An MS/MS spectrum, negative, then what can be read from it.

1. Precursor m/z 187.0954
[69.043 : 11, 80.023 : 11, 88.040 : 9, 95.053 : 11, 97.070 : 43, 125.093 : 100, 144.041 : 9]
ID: [M-H]- of C9H16O4; best candidate, uncertain: Azelaic acid, O=C(O)CCCCCCCC(=O)O. Some main peaks are unassigned, so the spectrum may be mixed.
